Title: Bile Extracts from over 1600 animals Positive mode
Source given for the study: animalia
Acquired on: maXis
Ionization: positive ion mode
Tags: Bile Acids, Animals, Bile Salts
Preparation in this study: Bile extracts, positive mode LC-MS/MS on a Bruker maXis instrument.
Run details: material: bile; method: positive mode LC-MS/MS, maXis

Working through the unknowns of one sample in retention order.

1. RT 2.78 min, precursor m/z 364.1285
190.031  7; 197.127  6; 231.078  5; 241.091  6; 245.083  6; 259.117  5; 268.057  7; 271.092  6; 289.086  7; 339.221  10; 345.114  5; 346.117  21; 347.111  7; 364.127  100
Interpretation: Ion formula probably C20H18N3O4+.

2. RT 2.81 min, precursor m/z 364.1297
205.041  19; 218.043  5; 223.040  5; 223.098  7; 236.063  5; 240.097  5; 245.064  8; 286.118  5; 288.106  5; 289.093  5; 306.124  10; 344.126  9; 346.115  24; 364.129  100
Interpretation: Ion formula probably C17H19FN3O5+. A better scan would help confirm this.

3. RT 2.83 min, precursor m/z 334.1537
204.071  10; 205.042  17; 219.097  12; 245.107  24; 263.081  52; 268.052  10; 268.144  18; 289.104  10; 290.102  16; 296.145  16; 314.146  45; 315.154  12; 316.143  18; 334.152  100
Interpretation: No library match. No formula scored well. Losses from the precursor: H2O to 316.143, HF to 314.146.

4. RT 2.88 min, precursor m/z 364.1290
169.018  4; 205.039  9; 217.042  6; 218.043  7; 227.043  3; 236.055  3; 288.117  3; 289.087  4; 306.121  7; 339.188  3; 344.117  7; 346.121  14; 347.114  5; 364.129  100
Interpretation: Ion formula C17H19FN3O5+; adduct and structure open. A better scan would help confirm this.

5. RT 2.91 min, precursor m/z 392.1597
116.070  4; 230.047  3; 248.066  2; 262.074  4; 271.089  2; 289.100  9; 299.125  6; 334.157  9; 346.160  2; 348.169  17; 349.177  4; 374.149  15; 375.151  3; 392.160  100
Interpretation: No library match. No formula scored well. Losses from the precursor: H2O to 374.149, CO2 to 348.169. Low-mass fragments fit 116.070 C5H10NO2+.

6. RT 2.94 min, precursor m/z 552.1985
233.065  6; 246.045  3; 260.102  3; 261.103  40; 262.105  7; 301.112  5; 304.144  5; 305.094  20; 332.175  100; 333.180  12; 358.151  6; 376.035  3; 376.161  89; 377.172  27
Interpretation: Ion formula probably C25H31FN3O10+. Likely class: Quinolines and derivatives.
Candidates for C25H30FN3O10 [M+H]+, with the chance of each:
- 13% CCN1CCN(c2c(F)cc3c(=O)c(C(=O)OC4OC(C(=O)O)C(O)C(O)C4O)cn4c3c2OCC4C)CC1 (in silico)
- 87% none of these

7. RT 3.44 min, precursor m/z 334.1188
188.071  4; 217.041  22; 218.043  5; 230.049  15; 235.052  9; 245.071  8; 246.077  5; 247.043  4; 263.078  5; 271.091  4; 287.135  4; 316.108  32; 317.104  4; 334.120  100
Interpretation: Likely formula C16H16FN3O4 ([M+H]+, ion C16H17FN3O4+). Likely class: Quinolines and derivatives. A better scan would help confirm this.
Candidates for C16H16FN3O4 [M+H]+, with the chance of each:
- 15% O=CNCCNc1cc2c(cc1F)c(=O)c(C(=O)O)cn2C1CC1 (in silico)
- 7% CC1COc2c(N3CC(N)C3)c(F)cc3c(=O)c(C(=O)O)cn1c23
- 78% none of these

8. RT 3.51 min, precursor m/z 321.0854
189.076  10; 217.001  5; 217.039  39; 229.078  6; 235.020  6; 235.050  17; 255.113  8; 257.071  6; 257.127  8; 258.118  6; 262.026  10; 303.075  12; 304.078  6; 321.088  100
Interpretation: Ion formula probably C15H14FN2O5+. A better scan would help confirm this.

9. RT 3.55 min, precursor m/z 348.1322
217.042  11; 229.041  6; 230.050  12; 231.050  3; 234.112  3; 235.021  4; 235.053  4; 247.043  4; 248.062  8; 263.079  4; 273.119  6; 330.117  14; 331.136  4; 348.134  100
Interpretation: Ion formula probably C17H19FN3O4+. A better scan would help confirm this.

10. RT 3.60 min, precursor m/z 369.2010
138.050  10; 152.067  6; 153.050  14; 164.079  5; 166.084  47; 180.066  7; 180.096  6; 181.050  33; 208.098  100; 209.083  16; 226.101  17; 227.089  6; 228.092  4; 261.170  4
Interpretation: Ion formula probably C21H30NaO4+. This ion alone may not settle the call. Much of the strong signal is not assigned to this ion.

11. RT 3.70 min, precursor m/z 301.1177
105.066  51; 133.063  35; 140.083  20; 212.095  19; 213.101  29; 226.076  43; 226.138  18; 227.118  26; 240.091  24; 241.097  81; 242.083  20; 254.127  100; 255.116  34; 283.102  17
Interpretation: Likely formula C16H16N2O4 ([M+H]+, ion C16H17N2O4+).

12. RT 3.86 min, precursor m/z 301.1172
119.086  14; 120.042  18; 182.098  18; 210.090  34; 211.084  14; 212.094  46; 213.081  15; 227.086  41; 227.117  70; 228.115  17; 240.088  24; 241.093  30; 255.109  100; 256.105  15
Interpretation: Likely formula C16H16N2O4 ([M+H]+, ion C16H17N2O4+).

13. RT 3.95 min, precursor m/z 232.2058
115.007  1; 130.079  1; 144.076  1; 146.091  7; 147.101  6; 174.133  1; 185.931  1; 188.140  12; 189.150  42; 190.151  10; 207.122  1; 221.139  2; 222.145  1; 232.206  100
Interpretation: Ion formula probably C16H26N+. The call may need more than this one scan.

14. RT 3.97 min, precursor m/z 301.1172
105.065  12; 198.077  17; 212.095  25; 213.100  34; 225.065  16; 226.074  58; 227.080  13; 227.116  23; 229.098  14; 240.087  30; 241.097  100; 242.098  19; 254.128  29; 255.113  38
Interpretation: Likely formula C16H16N2O4 ([M+H]+, ion C16H17N2O4+). A better scan would help confirm this.

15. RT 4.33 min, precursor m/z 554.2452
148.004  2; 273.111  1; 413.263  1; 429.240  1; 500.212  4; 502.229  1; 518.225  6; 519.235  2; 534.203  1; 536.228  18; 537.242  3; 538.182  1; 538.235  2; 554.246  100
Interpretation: Ion formula probably C29H36N3O8+. A better scan would help confirm this.

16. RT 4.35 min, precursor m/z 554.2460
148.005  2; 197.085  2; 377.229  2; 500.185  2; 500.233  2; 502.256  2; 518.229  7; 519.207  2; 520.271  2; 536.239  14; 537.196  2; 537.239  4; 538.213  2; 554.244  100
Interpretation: Ion formula probably C29H36N3O8+. A better scan would help confirm this.

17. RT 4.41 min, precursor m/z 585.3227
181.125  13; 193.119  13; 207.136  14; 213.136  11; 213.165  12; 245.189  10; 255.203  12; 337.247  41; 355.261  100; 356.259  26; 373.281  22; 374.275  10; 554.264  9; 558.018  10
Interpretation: Ion formula probably C30H49O11+. A better scan would help confirm this.

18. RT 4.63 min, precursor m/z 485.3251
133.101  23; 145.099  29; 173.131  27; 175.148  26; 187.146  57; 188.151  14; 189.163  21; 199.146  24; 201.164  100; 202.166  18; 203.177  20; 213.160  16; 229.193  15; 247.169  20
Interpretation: Likely formula C30H44O5 ([M+H]+, ion C30H45O5+). Likely class: Prenol lipids.

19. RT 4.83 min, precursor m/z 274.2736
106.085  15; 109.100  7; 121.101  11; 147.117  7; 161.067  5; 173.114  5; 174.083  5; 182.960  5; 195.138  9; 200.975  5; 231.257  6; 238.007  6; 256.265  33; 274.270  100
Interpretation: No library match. No formula scored well.

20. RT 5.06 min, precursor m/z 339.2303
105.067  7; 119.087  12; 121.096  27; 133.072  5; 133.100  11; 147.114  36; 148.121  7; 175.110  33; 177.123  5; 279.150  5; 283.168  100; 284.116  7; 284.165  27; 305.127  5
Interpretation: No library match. No formula scored well. Losses from the precursor: C4H8 to 283.168. Low-mass fragments fit 133.100 C10H13+, 121.096 C4H13N2O2+.

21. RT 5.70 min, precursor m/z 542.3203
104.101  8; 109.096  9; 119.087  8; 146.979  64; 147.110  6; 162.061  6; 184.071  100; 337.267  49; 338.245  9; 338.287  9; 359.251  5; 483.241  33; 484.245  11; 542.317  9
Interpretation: Ion formula probably C28H49NO7P+. A better scan would help confirm this.

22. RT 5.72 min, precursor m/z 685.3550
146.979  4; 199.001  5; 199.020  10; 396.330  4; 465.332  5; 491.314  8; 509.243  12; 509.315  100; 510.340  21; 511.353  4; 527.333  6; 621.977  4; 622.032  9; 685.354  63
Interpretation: Ion formula probably C36H54NaO11+.

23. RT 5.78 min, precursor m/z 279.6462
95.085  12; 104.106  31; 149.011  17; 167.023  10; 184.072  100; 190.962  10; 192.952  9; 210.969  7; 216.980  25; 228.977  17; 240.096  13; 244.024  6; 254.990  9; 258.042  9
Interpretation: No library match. No formula scored well.

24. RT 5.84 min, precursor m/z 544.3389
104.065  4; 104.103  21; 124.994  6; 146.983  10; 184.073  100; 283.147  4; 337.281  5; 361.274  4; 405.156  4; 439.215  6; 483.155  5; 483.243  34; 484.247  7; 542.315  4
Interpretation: Probably LPC 20:4, C28H50NO7P, as [M+H]+.

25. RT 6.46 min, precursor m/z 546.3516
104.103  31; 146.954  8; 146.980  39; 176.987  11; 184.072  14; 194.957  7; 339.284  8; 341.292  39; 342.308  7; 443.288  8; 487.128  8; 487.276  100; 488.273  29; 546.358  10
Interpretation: A weak lead: LPC 18:0, C26H54NO7P, [M+Na]+.

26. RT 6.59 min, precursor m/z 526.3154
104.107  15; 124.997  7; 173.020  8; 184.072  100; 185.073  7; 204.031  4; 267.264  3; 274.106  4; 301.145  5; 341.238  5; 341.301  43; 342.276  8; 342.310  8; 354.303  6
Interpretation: Probably LPS 18:0, C24H48NO9P, as [M+H]+.

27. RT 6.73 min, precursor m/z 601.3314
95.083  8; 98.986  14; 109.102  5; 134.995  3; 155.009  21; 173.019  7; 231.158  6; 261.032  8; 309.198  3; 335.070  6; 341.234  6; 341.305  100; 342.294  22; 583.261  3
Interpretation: Probably LPI 18:0, C27H53O12P, as [M+H]+. A better scan would help confirm this.

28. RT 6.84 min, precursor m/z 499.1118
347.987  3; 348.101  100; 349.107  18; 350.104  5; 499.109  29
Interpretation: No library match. Tentative formulas, best first: C27H19N2O8+, score 0.10.

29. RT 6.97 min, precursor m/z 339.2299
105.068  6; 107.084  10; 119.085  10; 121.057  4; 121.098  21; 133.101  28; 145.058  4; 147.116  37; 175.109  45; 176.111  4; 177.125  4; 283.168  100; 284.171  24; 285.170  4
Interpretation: Ion formula probably C21H32NaO2+. This ion alone may not settle the call.
